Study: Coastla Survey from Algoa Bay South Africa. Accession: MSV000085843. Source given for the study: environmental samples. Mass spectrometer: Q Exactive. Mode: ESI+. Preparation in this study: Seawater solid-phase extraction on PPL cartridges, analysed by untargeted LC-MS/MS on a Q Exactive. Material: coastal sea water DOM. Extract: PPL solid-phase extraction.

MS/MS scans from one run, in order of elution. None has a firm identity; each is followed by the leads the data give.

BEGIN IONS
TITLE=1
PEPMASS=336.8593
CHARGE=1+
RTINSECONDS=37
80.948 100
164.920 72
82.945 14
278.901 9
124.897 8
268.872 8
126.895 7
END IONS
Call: Reads as inorganic or metal-containing ion. Estimated probability 0.80.

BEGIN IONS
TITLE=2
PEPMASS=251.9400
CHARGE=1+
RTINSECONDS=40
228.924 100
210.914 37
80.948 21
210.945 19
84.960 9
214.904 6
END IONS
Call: Reads as inorganic or metal-containing ion. Estimated probability 0.80.

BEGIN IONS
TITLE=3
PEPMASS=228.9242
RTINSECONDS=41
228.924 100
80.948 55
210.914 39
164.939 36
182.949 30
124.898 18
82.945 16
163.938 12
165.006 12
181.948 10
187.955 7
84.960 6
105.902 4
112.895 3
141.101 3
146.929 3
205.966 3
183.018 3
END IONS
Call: Reads as inorganic or metal-containing ion. Estimated probability 0.80.

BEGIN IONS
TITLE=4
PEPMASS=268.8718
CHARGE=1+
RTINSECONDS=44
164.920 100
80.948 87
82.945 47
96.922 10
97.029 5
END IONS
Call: Reads as inorganic or metal-containing ion. Estimated probability 0.80.

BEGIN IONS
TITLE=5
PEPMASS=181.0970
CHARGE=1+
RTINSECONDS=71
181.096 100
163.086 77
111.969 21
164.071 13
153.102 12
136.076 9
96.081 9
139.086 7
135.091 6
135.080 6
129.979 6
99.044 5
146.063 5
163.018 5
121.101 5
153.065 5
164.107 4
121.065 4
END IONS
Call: The ion is C9H13N2O2+. A better scan would help confirm this. Estimated probability 0.97.
Annotated peaks: 96.081 C6H10N+ (C3H3NO2 lost); 99.044 C5H7O2+ (C4H6N2 lost); 121.065 C8H9O+ (CH4N2O lost); 136.076 C8H10NO+ (CH3NO lost); 139.086 C7H11N2O+ (C2H2O lost); 153.102 C8H13N2O+ (CO lost); 163.086 C9H11N2O+ (H2O lost); 164.071 C9H10NO2+ (NH3 lost); 181.096 C9H13N2O2+ (precursor)

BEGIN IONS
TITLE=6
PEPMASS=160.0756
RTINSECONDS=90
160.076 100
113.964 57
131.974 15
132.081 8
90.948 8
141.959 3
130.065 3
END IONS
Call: Ion formula probably C10H10NO+. May be an in-source fragment.

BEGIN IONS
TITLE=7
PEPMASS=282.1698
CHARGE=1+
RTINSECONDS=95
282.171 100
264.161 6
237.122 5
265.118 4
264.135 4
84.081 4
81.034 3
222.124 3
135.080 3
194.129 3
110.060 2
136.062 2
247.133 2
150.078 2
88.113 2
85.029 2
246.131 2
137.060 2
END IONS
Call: Ion C15H24NO4+, likely [M+H]+ of C15H23NO4; structure open. Estimated probability 0.72.
Annotated peaks: 81.034 C5H5O+; 84.081 C5H10N+ (C10H14O4 lost); 85.029 C4H5O2+ (C11H19NO2 lost); 88.113 C5H14N+ (C10H10O4 lost); 110.060 C6H8NO+ (C9H16O3 lost); 137.060 C8H9O2+ (C7H15NO2 lost); 247.133 C15H19O3+ (H2O + NH3 lost); 264.135 C15H20O4+•; 282.171 C15H24NO4+ (precursor)

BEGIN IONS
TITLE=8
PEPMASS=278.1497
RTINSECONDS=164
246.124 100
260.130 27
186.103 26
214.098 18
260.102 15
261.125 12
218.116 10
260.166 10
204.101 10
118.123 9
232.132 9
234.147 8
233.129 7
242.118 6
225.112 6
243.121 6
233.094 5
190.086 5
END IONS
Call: Precursor loses NH3 to 261.125, CH4O to 246.124. Candidate ion formulas, none certain: C14H20N3O3+ 0.93. Top candidate: [M+H]+ of C14H19N3O3. Assuming C14H20N3O3+: fragments: 261.125 C14H17N2O3+, 246.124 C13H16N3O2+, 233.129 C13H17N2O2+, 214.098 C12H12N3O+, 190.086 C11H12NO2+, 186.103 C11H12N3+, 118.123 C6H16NO+. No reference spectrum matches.

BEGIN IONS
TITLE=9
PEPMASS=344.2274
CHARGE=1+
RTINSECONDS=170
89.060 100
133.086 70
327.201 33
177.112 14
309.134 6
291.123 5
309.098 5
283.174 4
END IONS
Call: [M+NH4]+ of C14H30O8; probably heptaethylene glycol, OCCOCCOCCOCCOCCOCCOCCO or a near isomer. Estimated probability 0.89.
Annotated peaks: 89.060 C4H9O2+; 177.112 C8H17O4+ (C6H17NO4 lost); 327.201 C14H31O8+ (NH3 lost)
Candidates for C14H30O8 [M+NH4]+, with the chance of each: heptaethylene glycol, OCCOCCOCCOCCOCCOCCOCCO 0.14; something else 0.86

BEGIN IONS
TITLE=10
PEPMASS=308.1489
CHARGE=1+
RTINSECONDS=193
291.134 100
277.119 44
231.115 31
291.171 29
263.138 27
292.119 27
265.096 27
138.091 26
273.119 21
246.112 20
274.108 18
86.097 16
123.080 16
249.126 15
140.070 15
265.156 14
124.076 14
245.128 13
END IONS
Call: Ion formula probably C16H22NO5+. Some main peaks are unassigned, so the spectrum may be mixed.

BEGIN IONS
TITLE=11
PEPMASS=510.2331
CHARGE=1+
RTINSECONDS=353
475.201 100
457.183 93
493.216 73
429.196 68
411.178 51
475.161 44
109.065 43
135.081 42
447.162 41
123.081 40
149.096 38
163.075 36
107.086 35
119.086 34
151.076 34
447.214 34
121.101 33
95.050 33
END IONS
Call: Ion C25H36NO10+, likely [M+NH4]+ of C25H32O10; structure open. Estimated probability 0.95.
Annotated peaks: 95.050 C6H7O+; 107.086 C8H11+; 109.065 C7H9O+; 119.086 C9H11+; 121.101 C9H13+; 149.096 C10H13O+; 151.076 C9H11O2+; 163.075 C10H11O2+

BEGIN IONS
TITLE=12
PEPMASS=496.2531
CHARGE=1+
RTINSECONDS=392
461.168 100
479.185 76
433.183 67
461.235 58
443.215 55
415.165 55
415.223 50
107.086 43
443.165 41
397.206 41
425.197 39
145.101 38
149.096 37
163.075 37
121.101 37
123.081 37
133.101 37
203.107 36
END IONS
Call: The ion is C25H38NO9+. Estimated probability 0.99.
Annotated peaks: 107.086 C8H11+; 121.101 C9H13+; 145.101 C11H13+; 149.096 C10H13O+; 163.075 C10H11O2+; 203.107 C13H15O2+; 425.197 C25H29O6+ (H9NO3 lost); 443.215 C21H33NO9+•

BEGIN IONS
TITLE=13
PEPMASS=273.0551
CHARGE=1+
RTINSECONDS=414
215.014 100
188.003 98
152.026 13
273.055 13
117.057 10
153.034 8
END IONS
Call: Ion formula probably C12H15Cl2N2O+. Estimated probability 0.81.
Annotated peaks: 117.057 C8H7N+•; 152.026 C8H7ClN+ (C4H8ClNO lost); 188.003 C8H8Cl2N+ (C4H7NO lost); 215.014 C9H9Cl2N2+ (C3H6O lost); 273.055 C12H15Cl2N2O+ (precursor)

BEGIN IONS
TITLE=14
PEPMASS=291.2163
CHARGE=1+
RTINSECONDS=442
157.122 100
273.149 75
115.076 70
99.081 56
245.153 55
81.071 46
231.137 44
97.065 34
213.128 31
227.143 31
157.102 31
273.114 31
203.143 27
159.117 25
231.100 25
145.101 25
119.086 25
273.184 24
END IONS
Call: Ion formula probably C15H31O5+. This spectrum alone may not be enough to confirm it. Estimated probability 0.74.
Annotated peaks: 81.071 C6H9+; 97.065 C6H9O+ (C9H22O4 lost); 99.081 C6H11O+ (C9H20O4 lost); 115.076 C6H11O2+ (C9H20O3 lost); 119.086 C9H11+ (C6H20O5 lost); 145.101 C11H13+ (C4H18O5 lost); 157.102 C12H13+ (C3H18O5 lost); 157.122 C9H17O2+ (C6H14O3 lost); 159.117 C12H15+ (C3H16O5 lost); 203.143 C14H19O+ (CH12O4 lost)
Candidates for C15H30O5 [M+H]+, with the chance of each: C=CCOCC(C)OCC(C)OCC(C)OCC(C)O 0.15; 2-[2-[2-(2-prop-2-enoxypropoxy)propoxy]propoxy]propan-1-ol, C=CCOC(C)COC(C)COC(C)COC(C)CO 0.05; something else 0.80

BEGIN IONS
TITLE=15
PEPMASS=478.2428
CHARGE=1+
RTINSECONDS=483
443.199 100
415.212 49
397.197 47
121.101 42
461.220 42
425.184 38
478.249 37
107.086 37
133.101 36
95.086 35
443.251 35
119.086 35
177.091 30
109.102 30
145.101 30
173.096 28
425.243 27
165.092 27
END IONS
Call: The ion is C25H36NO8+. Estimated probability 0.97.
Annotated peaks: 95.086 C7H11+; 107.086 C8H11+; 109.102 C8H13+; 119.086 C9H11+; 121.101 C9H13+; 145.101 C11H13+; 165.092 C10H13O2+; 173.096 C12H13O+; 177.091 C11H13O2+; 415.212 C24H31O6+ (CH5NO2 lost); 425.243 C22H35NO7+•; 478.249 C25H36NO8+ (precursor)

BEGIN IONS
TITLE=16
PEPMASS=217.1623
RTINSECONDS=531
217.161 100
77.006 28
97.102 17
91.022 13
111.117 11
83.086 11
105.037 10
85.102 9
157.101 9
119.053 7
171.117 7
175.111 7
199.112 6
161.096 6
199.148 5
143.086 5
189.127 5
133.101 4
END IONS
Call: Ion formula probably C12H25OS+. This spectrum alone may not be enough to confirm it. Estimated probability 0.61.
Annotated peaks: 77.006 C2H5OS+ (C10H20 lost); 83.086 C6H11+ (C6H14OS lost); 85.102 C6H13+ (C6H12OS lost); 91.022 C3H7OS+ (C9H18 lost); 97.102 C7H13+ (C5H12OS lost); 105.037 C4H9OS+ (C8H16 lost); 111.117 C8H15+ (C4H10OS lost); 119.053 C5H11OS+ (C7H14 lost); 217.161 C12H25OS+ (precursor)

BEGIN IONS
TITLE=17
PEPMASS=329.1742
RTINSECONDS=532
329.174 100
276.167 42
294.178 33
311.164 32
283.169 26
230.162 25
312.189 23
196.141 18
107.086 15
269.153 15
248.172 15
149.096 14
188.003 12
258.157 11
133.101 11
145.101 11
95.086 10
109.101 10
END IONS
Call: Ion formula probably C20H25O4+. Estimated probability 0.84.
Annotated peaks: 95.086 C7H11+; 107.086 C8H11+; 109.101 C8H13+; 145.101 C11H13+ (C9H12O4 lost); 149.096 C10H13O+ (C10H12O3 lost); 269.153 C18H21O2+ (C2H4O2 lost); 283.169 C19H23O2+ (CH2O2 lost); 311.164 C20H23O3+ (H2O lost); 329.174 C20H25O4+ (precursor)

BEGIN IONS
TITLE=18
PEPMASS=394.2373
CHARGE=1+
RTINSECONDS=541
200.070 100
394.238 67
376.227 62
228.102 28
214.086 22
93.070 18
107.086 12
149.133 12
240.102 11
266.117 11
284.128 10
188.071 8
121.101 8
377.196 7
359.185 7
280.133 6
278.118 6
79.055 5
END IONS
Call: Ion C25H32NO3+, likely [M+H]+ of C25H31NO3; structure open. Estimated probability 0.77.
Annotated peaks: 79.055 C6H7+; 93.070 C7H9+; 107.086 C8H11+; 121.101 C9H13+; 149.133 C11H17+; 188.071 C11H10NO2+; 200.070 C12H10NO2+ (C13H22O lost); 214.086 C13H12NO2+ (C12H20O lost); 228.102 C14H14NO2+ (C11H18O lost); 240.102 C15H14NO2+ (C10H18O lost); 278.118 C18H16NO2+ (C7H16O lost); 280.133 C18H18NO2+ (C7H14O lost); 284.128 C17H18NO3+ (C8H14 lost); 394.238 C25H32NO3+ (precursor)

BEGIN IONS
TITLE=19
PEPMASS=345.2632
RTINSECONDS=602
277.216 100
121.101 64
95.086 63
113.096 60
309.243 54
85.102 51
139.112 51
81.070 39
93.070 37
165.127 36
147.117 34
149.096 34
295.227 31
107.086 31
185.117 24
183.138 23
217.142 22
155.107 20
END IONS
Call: Tentatively the lipid FA 18:1;O3 methyl ester (C19H36O5, [M+H]+). Estimated probability 0.54.
Annotated peaks: 81.070 C6H9+; 85.102 C6H13+; 93.070 C7H9+; 95.086 C7H11+; 107.086 C8H11+; 113.096 C7H13O+; 121.101 C9H13+; 139.112 C9H15O+; 147.117 C11H15+ (C8H22O5 lost); 149.096 C10H13O+ (C9H24O4 lost); 155.107 C9H15O2+ (C10H22O3 lost); 165.127 C11H17O+ (C8H20O4 lost); 183.138 C11H19O2+ (C8H18O3 lost); 185.117 C10H17O3+ (C9H20O2 lost); 277.216 C18H29O2+ (CH8O3 lost); 295.227 C18H31O3+ (CH6O2 lost); 309.243 C19H33O3+ (2 H2O lost)

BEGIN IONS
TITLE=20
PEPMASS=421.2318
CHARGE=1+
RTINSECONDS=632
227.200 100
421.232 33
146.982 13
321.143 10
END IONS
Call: [M+Na]+ of C18H39O7P; best candidate, uncertain: Tri(butoxyethyl)phosphate, CCCCOCCOP(=O)(OCCOCCCC)OCCOCCCC. Class: Organic phosphoric acids and derivatives. Estimated probability 0.65.
Annotated peaks: 146.982 C2H5NaO4P+; 227.200 C14H27O2+ (C4H12NaO5P lost); 421.232 C18H39NaO7P+ (precursor)
Candidates for C18H39O7P [M+Na]+, with the chance of each: Tri(butoxyethyl)phosphate, CCCCOCCOP(=O)(OCCOCCCC)OCCOCCCC 0.69; tris[2-(2-methylpropoxy)ethyl] phosphate, CC(C)COCCOP(=O)(OCCOCC(C)C)OCCOCC(C)C 0.09; tris[1-(2-methylpropoxy)ethyl] phosphate, CC(C)COC(C)OP(=O)(OC(C)OCC(C)C)OC(C)OCC(C)C 0.07; tris[2-[(2-methylpropan-2-yl)oxy]ethyl] phosphate, CC(C)(C)OCCOP(=O)(OCCOC(C)(C)C)OCCOC(C)(C)C 0.04; something else 0.11

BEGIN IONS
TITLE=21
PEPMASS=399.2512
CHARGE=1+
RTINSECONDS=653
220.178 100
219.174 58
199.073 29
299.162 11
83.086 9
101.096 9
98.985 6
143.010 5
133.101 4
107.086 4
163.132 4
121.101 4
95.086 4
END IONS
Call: Ion formula probably C18H40O7P+.

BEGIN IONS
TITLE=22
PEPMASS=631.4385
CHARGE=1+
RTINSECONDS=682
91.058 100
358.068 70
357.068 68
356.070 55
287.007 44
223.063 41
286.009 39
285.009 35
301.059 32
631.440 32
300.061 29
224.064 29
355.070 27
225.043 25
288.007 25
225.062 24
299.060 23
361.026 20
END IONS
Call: No confident formula. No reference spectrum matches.

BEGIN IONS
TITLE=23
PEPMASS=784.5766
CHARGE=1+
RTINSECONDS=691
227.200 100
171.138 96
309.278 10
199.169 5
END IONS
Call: [M+NH4]+ of C40H78O13; probably CCCCCCCCCCCC(=O)OCCOCCOCCOCCOCCOCCOCCOCCOCCOCCOC(=O)CCCCCCC or a near isomer. Estimated probability 0.72.
Annotated peaks: 171.138 C10H19O2+; 199.169 C12H23O2+; 227.200 C14H27O2+
Candidates for C40H78O13 [M+NH4]+, with the chance of each: CCCCCCCCCCCC(=O)OCCOCCOCCOCCOCCOCCOCCOCCOCCOCCOC(=O)CCCCCCC 0.72; CCCCCCCCCCCC(=O)OCCOCCOCCOCCOCCOCCOCCOCCOCCOCCOC(=O)C(CC)CCCC 0.05; something else 0.23
